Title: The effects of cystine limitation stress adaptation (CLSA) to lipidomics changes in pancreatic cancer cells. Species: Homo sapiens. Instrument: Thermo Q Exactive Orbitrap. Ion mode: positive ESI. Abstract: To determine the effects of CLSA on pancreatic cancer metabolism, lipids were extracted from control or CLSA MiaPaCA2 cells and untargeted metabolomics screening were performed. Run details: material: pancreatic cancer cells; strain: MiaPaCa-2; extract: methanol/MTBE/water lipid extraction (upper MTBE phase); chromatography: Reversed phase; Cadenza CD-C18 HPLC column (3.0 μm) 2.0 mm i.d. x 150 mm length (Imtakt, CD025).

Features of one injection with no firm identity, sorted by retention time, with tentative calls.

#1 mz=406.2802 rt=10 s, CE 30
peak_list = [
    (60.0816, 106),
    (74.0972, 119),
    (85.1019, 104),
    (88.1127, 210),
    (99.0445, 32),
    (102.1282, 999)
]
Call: Low-mass fragments fit 102.1282 C6H16N+, 88.1127 C5H14N+, 85.1019 C6H13+, 74.0972 C4H12N+. Formula candidates: C20H40NO7+ (score 0.93, explains 85%). The spectrum may be mixed.

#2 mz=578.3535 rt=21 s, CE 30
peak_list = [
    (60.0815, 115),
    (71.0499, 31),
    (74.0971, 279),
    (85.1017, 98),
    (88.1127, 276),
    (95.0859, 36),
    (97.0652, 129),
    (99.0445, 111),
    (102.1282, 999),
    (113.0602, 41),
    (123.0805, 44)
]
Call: Formula candidates: C28H52NO11+ (score 0.83, explains 85%). If C28H52NO11+: fragments: 123.0805 C8H11O+, 113.0602 C6H9O2+, 99.0445 C5H7O2+, 97.0652 C6H9O+, 85.1017 C6H13+.

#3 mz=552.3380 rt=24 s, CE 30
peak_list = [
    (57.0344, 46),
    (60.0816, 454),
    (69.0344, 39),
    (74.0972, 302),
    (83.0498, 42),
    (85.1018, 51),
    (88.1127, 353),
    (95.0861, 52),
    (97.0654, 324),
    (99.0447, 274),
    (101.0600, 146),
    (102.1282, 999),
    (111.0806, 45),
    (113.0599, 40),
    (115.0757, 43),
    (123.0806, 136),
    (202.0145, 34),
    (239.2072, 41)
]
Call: Low-mass fragments fit 123.0806 C8H11O+, 102.1282 C6H16N+, 101.0600 C5H9O2+, 99.0447 C5H7O2+, 97.0654 C6H9O+, 95.0861 C7H11+, 88.1127 C5H14N+, 85.1018 C6H13+, 74.0972 C4H12N+.

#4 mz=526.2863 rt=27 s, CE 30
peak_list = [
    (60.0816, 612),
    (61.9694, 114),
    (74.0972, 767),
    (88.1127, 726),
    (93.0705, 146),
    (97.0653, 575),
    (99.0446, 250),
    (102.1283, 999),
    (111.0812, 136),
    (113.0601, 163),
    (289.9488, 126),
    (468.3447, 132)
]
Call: Low-mass fragments fit 113.0601 C6H9O2+, 111.0812 C7H11O+, 102.1283 C6H16N+, 99.0446 C5H7O2+, 97.0653 C6H9O+, 93.0705 C7H9+, 88.1127 C5H14N+, 74.0972 C4H12N+.

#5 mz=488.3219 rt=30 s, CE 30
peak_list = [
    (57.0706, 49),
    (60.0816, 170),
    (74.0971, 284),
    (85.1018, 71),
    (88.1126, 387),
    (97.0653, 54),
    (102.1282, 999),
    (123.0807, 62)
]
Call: Formula candidates: C25H46NO8+ (score 0.72, explains 81%). If C25H46NO8+: fragment formulas: 123.0807 C8H11O+, 97.0653 C6H9O+, 85.1018 C6H13+, 57.0706 C4H9+.

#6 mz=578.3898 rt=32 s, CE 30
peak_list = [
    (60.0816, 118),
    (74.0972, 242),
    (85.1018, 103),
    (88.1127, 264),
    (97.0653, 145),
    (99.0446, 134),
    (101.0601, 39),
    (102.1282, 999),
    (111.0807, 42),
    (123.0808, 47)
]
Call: Formula candidates: C29H56NO10+ (score 0.71, explains 72%). If C29H56NO10+: assigned ions: 123.0808 C8H11O+, 111.0807 C7H11O+, 99.0446 C5H7O2+, 97.0653 C6H9O+, 85.1018 C6H13+.

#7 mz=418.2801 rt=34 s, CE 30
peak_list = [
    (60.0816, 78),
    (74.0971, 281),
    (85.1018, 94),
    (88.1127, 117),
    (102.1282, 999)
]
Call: Best ion formula, uncertain: C21H40NO7+. This spectrum alone may not be enough to confirm it. (p = 0.51).
Peaks:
  85.1018: C6H13+

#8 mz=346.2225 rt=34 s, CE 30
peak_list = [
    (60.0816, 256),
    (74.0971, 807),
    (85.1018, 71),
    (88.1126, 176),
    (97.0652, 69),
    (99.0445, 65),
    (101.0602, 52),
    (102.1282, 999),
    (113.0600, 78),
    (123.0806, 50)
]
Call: Best ion formula, uncertain: C17H32NO6+. (p = 0.89).
Peaks:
  85.1018: C6H13+
  97.0652: C6H9O+
  99.0445: C5H7O2+
  101.0602: C5H9O2+
  113.0600: C6H9O2+
  123.0806: C8H11O+

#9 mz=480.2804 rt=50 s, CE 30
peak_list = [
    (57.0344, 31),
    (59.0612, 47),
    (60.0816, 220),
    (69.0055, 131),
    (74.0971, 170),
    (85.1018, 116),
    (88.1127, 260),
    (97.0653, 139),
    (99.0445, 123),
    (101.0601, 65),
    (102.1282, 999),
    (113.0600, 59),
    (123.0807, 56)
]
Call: Formula candidates: C22H42NO10+ (score 0.77, explains 75%). If C22H42NO10+: assigned ions: 123.0807 C8H11O+, 113.0600 C6H9O2+, 101.0601 C5H9O2+, 99.0445 C5H7O2+, 97.0653 C6H9O+, 85.1018 C6H13+. The spectrum may be mixed.

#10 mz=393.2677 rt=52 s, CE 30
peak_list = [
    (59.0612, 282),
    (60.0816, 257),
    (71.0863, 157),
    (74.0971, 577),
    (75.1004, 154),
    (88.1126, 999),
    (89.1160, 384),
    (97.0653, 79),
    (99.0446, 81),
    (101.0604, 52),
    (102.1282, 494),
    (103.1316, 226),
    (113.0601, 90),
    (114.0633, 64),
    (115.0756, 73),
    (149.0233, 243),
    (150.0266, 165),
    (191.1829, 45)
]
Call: Low-mass fragments fit 115.0756 C6H11O2+, 113.0601 C6H9O2+, 102.1282 C6H16N+, 101.0604 C5H9O2+, 99.0446 C5H7O2+, 97.0653 C6H9O+, 88.1126 C5H14N+, 74.0971 C4H12N+. The spectrum may be mixed.

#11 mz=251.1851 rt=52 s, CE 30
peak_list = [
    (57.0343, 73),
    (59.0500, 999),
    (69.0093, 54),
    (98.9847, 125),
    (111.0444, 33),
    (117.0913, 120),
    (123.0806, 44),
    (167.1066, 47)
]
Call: [M+H]+ of C12H26O5; a weak lead is Tetrapropylene glycol, CC(O)COC(C)COC(C)COC(C)CO or something close to it. (p = 0.51).
Peaks:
  57.0343: C3H5O+
  59.0500: C3H7O+
  117.0913: C6H13O2+
  123.0806: C8H11O+
  167.1066: C10H15O2+ (C2H12O3 lost)
Structure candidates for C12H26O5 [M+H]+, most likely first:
  32% Tetrapropylene glycol, CC(O)COC(C)COC(C)COC(C)CO
  7% CC(O)COCC(C)OC(C)COCC(C)O
  6% 1-[2-[2-(2-hydroxypropoxy)propoxy]propoxy]propan-2-ol, CC(O)COCC(C)OCC(C)OCC(C)O
  4% 3-[3-[3-(3-hydroxypropoxy)propoxy]propoxy]propan-1-ol, OCCCOCCCOCCCOCCCO
  51% not listed

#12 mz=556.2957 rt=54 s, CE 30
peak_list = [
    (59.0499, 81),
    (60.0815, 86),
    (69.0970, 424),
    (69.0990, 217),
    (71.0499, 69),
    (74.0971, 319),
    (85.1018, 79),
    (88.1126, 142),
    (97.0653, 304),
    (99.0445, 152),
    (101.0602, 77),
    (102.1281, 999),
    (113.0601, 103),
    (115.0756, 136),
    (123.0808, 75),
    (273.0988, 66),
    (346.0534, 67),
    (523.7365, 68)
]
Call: Low-mass fragments fit 123.0808 C8H11O+, 115.0756 C6H11O2+, 113.0601 C6H9O2+, 102.1281 C6H16N+, 101.0602 C5H9O2+, 99.0445 C5H7O2+, 97.0653 C6H9O+, 88.1126 C5H14N+, 85.1018 C6H13+, 74.0971 C4H12N+, 71.0499 C4H7O+, 60.0815 C3H10N+, 59.0499 C3H7O+.

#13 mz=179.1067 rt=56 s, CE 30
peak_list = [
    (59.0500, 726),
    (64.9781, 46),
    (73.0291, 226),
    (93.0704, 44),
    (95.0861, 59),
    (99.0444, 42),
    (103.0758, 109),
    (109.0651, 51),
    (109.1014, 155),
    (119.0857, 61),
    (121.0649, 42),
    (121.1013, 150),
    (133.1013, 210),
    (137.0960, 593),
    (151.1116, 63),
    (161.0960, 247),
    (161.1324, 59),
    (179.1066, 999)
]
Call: C11H15O2+; most likely C11H14O2 as [M+H]+. No structure assigned. (p = 0.80).
Peaks:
  59.0500: C3H7O+
  73.0291: C3H5O2+
  93.0704: C7H9+ (C4H6O2 lost)
  95.0861: C7H11+ (C4H4O2 lost)
  99.0444: C5H7O2+ (C6H8 lost)
  103.0758: C5H11O2+ (C6H4 lost)
  109.0651: C7H9O+ (C4H6O lost)
  109.1014: C8H13+ (C3H2O2 lost)
  119.0857: C9H11+ (C2H4O2 lost)
  121.0649: C8H9O+ (C3H6O lost)
  121.1013: C9H13+ (C2H2O2 lost)
  133.1013: C10H13+ (CH2O2 lost)
  137.0960: C9H13O+ (C2H2O lost)
  151.1116: C10H15O+ (CO lost)
  161.0960: C11H13O+ (H2O lost)
  179.1066: C11H15O2+ (precursor)

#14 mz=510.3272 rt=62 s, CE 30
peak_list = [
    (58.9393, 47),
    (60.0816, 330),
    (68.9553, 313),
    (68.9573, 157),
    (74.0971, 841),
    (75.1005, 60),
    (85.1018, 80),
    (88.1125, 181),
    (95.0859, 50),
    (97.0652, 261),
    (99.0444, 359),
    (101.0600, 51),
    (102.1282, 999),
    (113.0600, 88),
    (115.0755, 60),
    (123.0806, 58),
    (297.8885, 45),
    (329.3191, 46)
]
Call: Formula candidates: C24H48NO10+ (score 0.52, explains 64%). If C24H48NO10+: peaks explained: 123.0806 C8H11O+, 115.0755 C6H11O2+, 113.0600 C6H9O2+, 101.0600 C5H9O2+, 99.0444 C5H7O2+, 97.0652 C6H9O+, 95.0859 C7H11+, 85.1018 C6H13+. The spectrum may be mixed.

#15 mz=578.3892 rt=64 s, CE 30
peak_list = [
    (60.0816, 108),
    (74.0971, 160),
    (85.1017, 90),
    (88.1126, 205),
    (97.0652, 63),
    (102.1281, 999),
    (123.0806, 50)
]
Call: Formula candidates: C29H56NO10+ (score 0.58, explains 78%). If C29H56NO10+: assigned ions: 123.0806 C8H11O+, 97.0652 C6H9O+, 85.1017 C6H13+. The spectrum may be mixed.
